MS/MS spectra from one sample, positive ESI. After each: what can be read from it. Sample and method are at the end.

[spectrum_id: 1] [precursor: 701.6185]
peak(105.070, 7) "C8H9+"
peak(131.085, 7) "C10H11+"
peak(355.300, 20) "C25H39O+"
peak(367.300, 9) "C26H39O+"
peak(384.324, 67) "C26H42NO+"
peak(401.350, 80) "C26H45N2O+"
peak(665.593, 100) "C44H77N2O2+"
peak(666.610, 15)
peak(683.603, 30) "C44H79N2O3+"
peak(701.614, 32) "C44H81N2O4+ (precursor)"
Call: [M+H]+ of C44H80N2O4; a weak lead is CCCCCCC(O)CCCCCCCCCCC(=O)NCc1cccc(CNC(=O)CCCCCCCCCCC(O)CCCCCC)c1 or something close to it. Class: Fatty Acyls. RT 9.2 min.
Chance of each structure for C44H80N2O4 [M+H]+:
CCCCCCC(O)CCCCCCCCCCC(=O)NCc1cccc(CNC(=O)CCCCCCCCCCC(O)CCCCCC)c1, p=54%
CCCCCCC(O)CCCCCCCCCCC(=O)NCc1ccc(CNC(=O)CCCCCCCCCCC(O)CCCCCC)cc1, p=5%
none of these, p=41%

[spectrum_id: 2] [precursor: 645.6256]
peak(100.113, 10) "C6H14N+"
peak(117.139, 4) "C6H17N2+"
peak(294.274, 2)
peak(364.357, 16) "C24H46NO+"
peak(381.382, 62) "C24H49N2O+"
peak(645.625, 100) "C42H81N2O2+ (precursor)"
Call: [M+H]+ of C42H80N2O2; probably N-[6-[[(Z)-octadec-9-enoyl]amino]hexyl]octadec-9-enamide, CCCCCCCCC=CCCCCCCCC(=O)NCCCCCCNC(=O)CCCCCCCC=CCCCCCCCC or a near isomer. RT 9.2 min.
Chance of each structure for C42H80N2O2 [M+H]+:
N-[6-[[(Z)-octadec-9-enoyl]amino]hexyl]octadec-9-enamide, CCCCCCCCC=CCCCCCCCC(=O)NCCCCCCNC(=O)CCCCCCCC=CCCCCCCCC, p=74%
none of these, p=26%

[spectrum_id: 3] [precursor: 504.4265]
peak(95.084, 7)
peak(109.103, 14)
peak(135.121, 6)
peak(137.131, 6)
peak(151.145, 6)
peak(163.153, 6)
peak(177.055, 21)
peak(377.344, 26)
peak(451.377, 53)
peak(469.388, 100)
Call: Precursor loses H2O + NH3 to 469.388. Tentative formulas, best first: C28H58NO6+ (72% of fragment height). Assuming C28H58NO6+: assigned ions: 469.388 C28H53O5+, 451.377 C28H51O4+, 377.344 C25H45O2+, 137.131 C10H17+. RT 9.3 min.

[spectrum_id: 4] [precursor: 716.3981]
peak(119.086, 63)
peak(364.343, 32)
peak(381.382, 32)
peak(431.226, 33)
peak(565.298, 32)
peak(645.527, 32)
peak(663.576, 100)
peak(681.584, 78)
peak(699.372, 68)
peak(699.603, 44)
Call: Precursor loses NH3 to 699.372. Fragments with one fitting formula: 119.086 C9H11+. RT 9.3 min.

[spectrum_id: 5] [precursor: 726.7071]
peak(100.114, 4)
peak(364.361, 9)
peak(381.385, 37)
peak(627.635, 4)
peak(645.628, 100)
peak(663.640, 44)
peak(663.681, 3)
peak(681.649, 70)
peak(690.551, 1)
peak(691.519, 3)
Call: Precursor loses C2H7N to 681.649. Tentative formulas, best first: C44H92N3O4+ (89% of fragment height). RT 9.3 min.

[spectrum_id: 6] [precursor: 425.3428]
peak(69.075, 23)
peak(119.086, 12) "C9H11+"
peak(121.108, 8)
peak(135.120, 9)
peak(149.136, 9)
peak(177.093, 10)
peak(285.187, 17) "C19H25O2+"
peak(287.196, 17)
peak(407.327, 60) "C29H43O+"
peak(425.338, 100) "C29H45O2+ (precursor)"
Call: Tentative composition C29H45O2+. RT 9.3 min.
Chance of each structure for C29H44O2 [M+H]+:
C=C1C(O)CC(=CC=C2CCCC3(C)C2CCC3C(C)CCC=C2CCCC2)CC1O, p=9%
CC(C)=CCCC(C)C1CCC2C3CC=C4C5(CC5)C(=O)C(O)CC4(C)C3CCC12C, p=3%
none of these, p=88%

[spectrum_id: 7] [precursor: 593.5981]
peak(83.087, 3)
peak(97.102, 3)
peak(111.118, 2)
peak(135.118, 3)
peak(149.133, 2)
peak(275.274, 11) "C20H35+"
peak(284.294, 100) "C18H38NO+"
peak(285.299, 3)
peak(293.284, 16) "C20H37O+"
peak(310.309, 44) "C20H40NO+"
Call: Tentative composition C38H77N2O2+. RT 9.3 min.

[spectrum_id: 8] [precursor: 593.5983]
peak(83.087, 6)
peak(95.087, 6)
peak(97.103, 7) "C7H13+"
peak(111.118, 5) "C8H15+"
peak(135.118, 6) "C10H15+"
peak(149.133, 5) "C11H17+"
peak(275.274, 26) "C20H35+"
peak(284.294, 100) "C18H38NO+"
peak(293.285, 34) "C20H37O+"
peak(310.310, 68) "C20H40NO+"
Call: Tentative composition C38H77N2O2+. RT 9.3 min.

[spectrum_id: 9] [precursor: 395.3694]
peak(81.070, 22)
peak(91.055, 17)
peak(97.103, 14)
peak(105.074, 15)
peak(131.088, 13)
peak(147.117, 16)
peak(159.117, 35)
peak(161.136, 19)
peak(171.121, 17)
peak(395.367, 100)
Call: Composition C29H47+; not identified further. A better scan would help confirm this. RT 9.3 min.

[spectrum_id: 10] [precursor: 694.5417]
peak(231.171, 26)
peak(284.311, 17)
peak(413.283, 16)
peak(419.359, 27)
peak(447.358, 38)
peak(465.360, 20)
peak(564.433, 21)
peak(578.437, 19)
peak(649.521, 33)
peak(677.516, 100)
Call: Precursor loses NH3 to 677.516, CH3NO to 649.521. RT 9.3 min.

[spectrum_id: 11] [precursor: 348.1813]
peak(79.055, 11) "C6H7+"
peak(91.051, 16)
peak(91.065, 12)
peak(105.070, 58) "C8H9+"
peak(107.050, 30) "C7H7O+"
peak(131.049, 12) "C9H7O+"
peak(133.064, 100) "C9H9O+"
peak(159.078, 15)
peak(163.078, 20)
peak(181.084, 31) "C10H13O3+"
Call: Likely formula C19H22O5 ([M+NH4]+, ion C19H26NO5+). RT 9.4 min.
Chance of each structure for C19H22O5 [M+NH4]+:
OCC(O)COc1ccc(Cc2ccc(OCC3CO3)cc2)cc1, p=13%
OCC(O)COc1ccccc1Cc1ccccc1OCC1CO1, p=6%
OCC(O)COc1ccccc1Cc1ccc(OCC2CO2)cc1, p=5%
none of these, p=76%

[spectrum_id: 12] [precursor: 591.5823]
peak(83.087, 6) "C6H11+"
peak(97.102, 8) "C7H13+"
peak(149.133, 6) "C11H17+"
peak(163.147, 5) "C12H19+"
peak(247.242, 13) "C18H31+"
peak(265.250, 11) "C18H33O+"
peak(275.271, 8)
peak(282.279, 88) "C18H36NO+"
peak(293.282, 17) "C20H37O+"
peak(310.310, 100) "C20H40NO+"
Call: Tentative composition C38H75N2O2+. RT 9.4 min.

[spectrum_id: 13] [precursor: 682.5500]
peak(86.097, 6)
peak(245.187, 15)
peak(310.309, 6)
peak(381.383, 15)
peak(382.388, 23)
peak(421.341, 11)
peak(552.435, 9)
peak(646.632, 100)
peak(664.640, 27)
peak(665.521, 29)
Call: Tentative composition C37H72N5O6+. This ion alone may not settle the call. RT 9.4 min.

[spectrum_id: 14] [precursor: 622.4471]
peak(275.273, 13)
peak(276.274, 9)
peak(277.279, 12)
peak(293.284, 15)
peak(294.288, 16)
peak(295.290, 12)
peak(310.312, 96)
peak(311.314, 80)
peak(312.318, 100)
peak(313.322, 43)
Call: Unassigned. RT 9.4 min.

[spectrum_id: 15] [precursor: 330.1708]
peak(91.055, 34) "C7H7+"
peak(105.070, 92) "C8H9+"
peak(107.049, 61) "C7H7O+"
peak(121.064, 53) "C8H9O+"
peak(133.063, 100)
peak(145.062, 35)
peak(159.080, 32) "C11H11O+"
peak(163.073, 41)
peak(189.086, 32)
peak(330.174, 26)
Call: Composition C19H24NO4+; not identified further. RT 9.5 min.

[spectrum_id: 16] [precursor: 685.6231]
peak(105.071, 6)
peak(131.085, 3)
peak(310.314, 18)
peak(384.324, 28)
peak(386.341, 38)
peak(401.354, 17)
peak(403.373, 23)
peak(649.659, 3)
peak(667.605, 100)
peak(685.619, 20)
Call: Composition C44H81N2O3+; not identified further. A better scan would help confirm this. RT 9.5 min.

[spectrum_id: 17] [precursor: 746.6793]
peak(384.326, 32) "C26H42NO+"
peak(401.347, 41)
peak(412.361, 19)
peak(429.380, 14)
peak(665.598, 68) "C44H77N2O2+"
peak(683.625, 8)
peak(693.625, 100) "C46H81N2O2+"
peak(701.612, 33) "C44H81N2O4+"
peak(711.633, 19) "C46H83N2O3+"
peak(729.645, 45) "C46H85N2O4+"
Call: Tentative composition C46H88N3O4+. This ion alone may not settle the call. RT 9.5 min.

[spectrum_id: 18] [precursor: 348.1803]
peak(77.039, 15) "C6H5+"
peak(91.054, 30) "C7H7+"
peak(105.070, 89) "C8H9+"
peak(107.049, 54) "C7H7O+"
peak(115.055, 25) "C9H7+"
peak(121.064, 50) "C8H9O+"
peak(133.065, 100) "C9H9O+"
peak(135.079, 14) "C9H11O+"
peak(159.080, 18) "C11H11O+"
peak(163.076, 36) "C10H11O2+"
Call: Likely formula C19H22O5 ([M+NH4]+, ion C19H26NO5+). RT 9.5 min.
Chance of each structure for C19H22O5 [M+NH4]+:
OCC(O)COc1ccc(Cc2ccc(OCC3CO3)cc2)cc1, p=10%
none of these, p=90%

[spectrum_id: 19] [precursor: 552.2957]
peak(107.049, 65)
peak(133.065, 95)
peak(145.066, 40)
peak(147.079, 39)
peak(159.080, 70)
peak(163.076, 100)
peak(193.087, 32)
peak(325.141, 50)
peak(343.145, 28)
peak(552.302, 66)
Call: Tentative formulas, best first: C27H47NNaO7S+ (97% of fragment height). RT 9.5 min.

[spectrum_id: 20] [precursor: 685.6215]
peak(355.302, 6) "C25H39O+"
peak(384.325, 24) "C26H42NO+"
peak(386.340, 45) "C26H44NO+"
peak(401.353, 18) "C26H45N2O+"
peak(403.365, 20) "C26H47N2O+"
peak(632.488, 6)
peak(649.548, 13)
peak(649.660, 5)
peak(667.550, 5)
peak(667.611, 100) "C44H79N2O2+"
Call: Likely formula C44H80N2O3 ([M+H]+, ion C44H81N2O3+). Class: Fatty Acyls. RT 9.5 min.
Chance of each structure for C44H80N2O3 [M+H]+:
CCCCCCCCCCCCCCCCCC(=O)NCc1cccc(CNC(=O)CCCCCCCCCCC(O)CCCCCC)c1, p=23%
CCCCCCCCCCCCCCCCCC(=O)NCc1cccc(CNC(=O)CCCCCCCCCCCCCCCCCO)c1 (in silico), p=3%
none of these, p=74%

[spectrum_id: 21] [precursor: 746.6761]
peak(384.326, 58)
peak(401.352, 50) "C26H45N2O+"
peak(412.357, 17) "C23H46N3O3+"
peak(429.376, 19) "C29H49O2+"
peak(665.595, 99) "C44H77N2O2+"
peak(683.607, 16) "C44H79N2O3+"
peak(693.625, 100) "C46H81N2O2+"
peak(701.616, 33) "C44H81N2O4+"
peak(711.634, 27) "C46H83N2O3+"
peak(729.647, 61) "C46H85N2O4+"
Call: Tentative composition C46H88N3O4+. This ion alone may not settle the call. RT 9.5 min.

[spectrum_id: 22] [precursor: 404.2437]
peak(57.074, 18)
peak(105.070, 47) "C8H9+"
peak(107.050, 66) "C7H7O+"
peak(121.066, 30) "C8H9O+"
peak(133.065, 100) "C9H9O+"
peak(147.081, 87) "C10H11O+"
peak(163.075, 67) "C10H11O2+"
peak(173.101, 18)
peak(181.084, 27)
peak(237.152, 17)
Call: Likely formula C23H33NO5 ([M+H]+, ion C23H34NO5+). RT 9.5 min.

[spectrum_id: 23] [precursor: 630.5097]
peak(189.165, 20) "C14H21+"
peak(191.176, 10)
peak(282.277, 12) "C18H36NO+"
peak(407.365, 100) "C30H47+"
peak(576.507, 13)
peak(577.374, 18)
peak(594.530, 52)
peak(595.468, 27) "C39H63O4+"
peak(612.525, 46)
peak(613.445, 14)
Call: Tentative composition C39H68NO5+. A better scan would help confirm this. RT 9.5 min.

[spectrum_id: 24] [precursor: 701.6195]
peak(105.071, 3)
peak(131.086, 3)
peak(355.299, 8) "C25H39O+"
peak(367.301, 4) "C26H39O+"
peak(384.326, 52) "C26H42NO+"
peak(401.353, 46) "C26H45N2O+"
peak(665.596, 100) "C44H77N2O2+"
peak(666.603, 33)
peak(683.608, 25) "C44H79N2O3+"
peak(701.618, 32) "C44H81N2O4+ (precursor)"
Call: [M+H]+ of C44H80N2O4; a weak lead is CCCCCCC(O)CCCCCCCCCCC(=O)NCc1cccc(CNC(=O)CCCCCCCCCCC(O)CCCCCC)c1 or something close to it. RT 9.5 min.
Chance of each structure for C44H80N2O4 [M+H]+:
CCCCCCC(O)CCCCCCCCCCC(=O)NCc1cccc(CNC(=O)CCCCCCCCCCC(O)CCCCCC)c1, p=55%
CCCCCCC(O)CCCCCCCCCCC(=O)NCc1ccc(CNC(=O)CCCCCCCCCCC(O)CCCCCC)cc1, p=5%
none of these, p=40%

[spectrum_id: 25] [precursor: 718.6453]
peak(105.071, 2)
peak(131.086, 2)
peak(355.300, 6) "C25H39O+"
peak(367.300, 2)
peak(384.327, 47) "C26H42NO+"
peak(401.353, 35) "C26H45N2O+"
peak(665.598, 100) "C44H77N2O2+"
peak(666.605, 2)
peak(683.604, 22) "C44H79N2O3+"
peak(701.618, 43) "C44H81N2O4+"
Call: Likely formula C44H80N2O4 ([M+NH4]+, ion C44H84N3O4+). RT 9.5 min.
Chance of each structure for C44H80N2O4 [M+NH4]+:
CCCCCCC(O)CCCCCCCCCCC(=O)NCc1cccc(CNC(=O)CCCCCCCCCCC(O)CCCCCC)c1, p=30%
CCCCCCC(O)CCCCCCCCCCC(=O)NCc1ccc(CNC(=O)CCCCCCCCCCC(O)CCCCCC)cc1, p=8%
none of these, p=62%

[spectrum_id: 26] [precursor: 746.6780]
peak(355.303, 5)
peak(367.307, 4)
peak(384.329, 50) "C26H42NO+"
peak(401.353, 37) "C26H45N2O+"
peak(665.597, 100) "C44H77N2O2+"
peak(683.609, 23) "C44H79N2O3+"
peak(693.628, 23) "C46H81N2O2+"
peak(701.619, 53) "C44H81N2O4+"
peak(729.651, 12) "C46H85N2O4+"
peak(746.677, 6) "C46H88N3O4+ (precursor)"
Call: Tentative composition C46H88N3O4+. This ion alone may not settle the call. RT 9.5 min.

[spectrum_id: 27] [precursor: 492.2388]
peak(105.070, 23) "C8H9+"
peak(107.049, 27) "C7H7O+"
peak(133.063, 33) "C9H9O+"
peak(145.063, 25) "C10H9O+"
peak(147.081, 12) "C10H11O+"
peak(159.082, 21) "C11H11O+"
peak(163.076, 49) "C10H11O2+"
peak(189.091, 12) "C12H13O2+"
peak(457.200, 16) "C29H29O5+"
peak(492.232, 100) "C29H34NO6+ (precursor)"
Call: Likely formula C29H30O6 ([M+NH4]+, ion C29H34NO6+). RT 9.6 min.
Chance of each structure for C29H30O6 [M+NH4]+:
c1ccc(OCC2CO2)c(Cc2cccc(Cc3ccccc3OCC3CO3)c2OCC2CO2)c1, p=9%
CC(c1ccc(OCC2CO2)cc1)(c1ccc(OCC2CO2)cc1)c1ccc(OCC2CO2)cc1, p=6%
c1cc(OCC2CO2)ccc1Cc1ccc(Cc2ccc(OCC3CO3)cc2)c(OCC2CO2)c1, p=4%
none of these, p=81%

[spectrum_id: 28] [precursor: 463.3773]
peak(83.089, 15)
peak(95.086, 16) "C7H11+"
peak(127.075, 14) "C7H11O2+"
peak(395.195, 24)
peak(399.363, 18) "C28H47O+"
peak(417.379, 12)
peak(427.358, 19) "C29H47O2+"
peak(428.259, 12)
peak(445.364, 76) "C29H49O3+"
peak(463.379, 100) "C29H51O4+ (precursor)"
Call: Tentative composition C29H51O4+. RT 9.6 min.
Chance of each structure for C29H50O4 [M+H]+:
(3beta,22R,23R,24S)-3,22,23-Trihydroxystigmastan-6-one, CCC(C(C)C)C(O)C(O)C(C)C1CCC2C3CC(=O)C4CC(O)CCC4(C)C3CCC12C, p=12%
none of these, p=88%

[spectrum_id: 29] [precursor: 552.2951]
peak(107.051, 40) "C7H7O+"
peak(133.065, 73) "C9H9O+"
peak(145.066, 45) "C10H9O+"
peak(147.078, 24)
peak(163.076, 100) "C10H11O2+"
peak(223.140, 26)
peak(239.101, 23)
peak(251.104, 33) "C17H15O2+"
peak(325.146, 49) "C20H21O4+"
peak(534.482, 36)
Call: Tentative composition C32H42NO7+. RT 9.6 min.

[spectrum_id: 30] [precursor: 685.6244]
peak(105.069, 5) "C8H9+"
peak(355.301, 3)
peak(384.326, 27) "C26H42NO+"
peak(386.344, 45) "C26H44NO+"
peak(401.353, 17) "C26H45N2O+"
peak(402.345, 4)
peak(403.370, 20) "C26H47N2O+"
peak(649.618, 4)
peak(667.613, 100) "C44H79N2O2+"
peak(685.626, 16) "C44H81N2O3+ (precursor)"
Call: Likely formula C44H80N2O3 ([M+H]+, ion C44H81N2O3+). Class: Fatty Acyls. RT 9.6 min.
Chance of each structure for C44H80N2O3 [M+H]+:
CCCCCCCCCCCCCCCCCC(=O)NCc1cccc(CNC(=O)CCCCCCCCCCC(O)CCCCCC)c1, p=23%
CCCCCCCCCCCCCCCCCC(=O)NCc1cccc(CNC(=O)CCCCCCCCCCCCCCCCCO)c1 (in silico), p=3%
none of these, p=74%

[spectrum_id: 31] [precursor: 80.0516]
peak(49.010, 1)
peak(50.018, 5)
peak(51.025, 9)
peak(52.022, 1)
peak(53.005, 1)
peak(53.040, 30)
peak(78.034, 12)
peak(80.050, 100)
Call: Composition C5H6N+; not identified further. RT 9.6 min.

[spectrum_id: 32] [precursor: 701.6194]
peak(105.070, 3)
peak(131.086, 4)
peak(355.300, 8) "C25H39O+"
peak(367.300, 4)
peak(384.326, 50) "C26H42NO+"
peak(401.353, 47) "C26H45N2O+"
peak(665.594, 100) "C44H77N2O2+"
peak(666.609, 27)
peak(683.608, 25) "C44H79N2O3+"
peak(701.618, 33) "C44H81N2O4+ (precursor)"
Call: [M+H]+ of C44H80N2O4; a weak lead is CCCCCCC(O)CCCCCCCCCCC(=O)NCc1cccc(CNC(=O)CCCCCCCCCCC(O)CCCCCC)c1 or something close to it. Class: Fatty Acyls. RT 9.6 min.
Chance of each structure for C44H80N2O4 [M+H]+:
CCCCCCC(O)CCCCCCCCCCC(=O)NCc1cccc(CNC(=O)CCCCCCCCCCC(O)CCCCCC)c1, p=55%
CCCCCCC(O)CCCCCCCCCCC(=O)NCc1ccc(CNC(=O)CCCCCCCCCCC(O)CCCCCC)cc1, p=5%
none of these, p=40%

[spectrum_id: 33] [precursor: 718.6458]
peak(105.070, 2)
peak(355.298, 7)
peak(367.297, 2)
peak(384.326, 47) "C26H42NO+"
peak(401.354, 36) "C26H45N2O+"
peak(665.595, 100) "C44H77N2O2+"
peak(666.605, 2)
peak(682.604, 1)
peak(683.607, 22) "C44H79N2O3+"
peak(701.619, 45) "C44H81N2O4+"
Call: Likely formula C44H80N2O4 ([M+NH4]+, ion C44H84N3O4+). RT 9.6 min.
Chance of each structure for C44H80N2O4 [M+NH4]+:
CCCCCCC(O)CCCCCCCCCCC(=O)NCc1cccc(CNC(=O)CCCCCCCCCCC(O)CCCCCC)c1, p=30%
CCCCCCC(O)CCCCCCCCCCC(=O)NCc1ccc(CNC(=O)CCCCCCCCCCC(O)CCCCCC)cc1, p=8%
none of these, p=62%

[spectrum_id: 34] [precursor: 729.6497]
peak(355.296, 7)
peak(384.326, 47) "C26H42NO+"
peak(401.353, 19) "C26H45N2O+"
peak(412.358, 21) "C28H46NO+"
peak(429.382, 14) "C28H49N2O+"
peak(665.609, 8)
peak(693.625, 100) "C46H81N2O2+"
peak(694.632, 7)
peak(711.627, 15)
peak(729.640, 23)
Call: Likely formula C46H84N2O4 ([M+H]+, ion C46H85N2O4+). RT 9.6 min.

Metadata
Source given for the study: unidentified soil organisms
Acquired on: TripleTOF 5600
Run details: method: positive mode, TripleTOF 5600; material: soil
Data set: Nitrogen deposition soil samples
MassIVE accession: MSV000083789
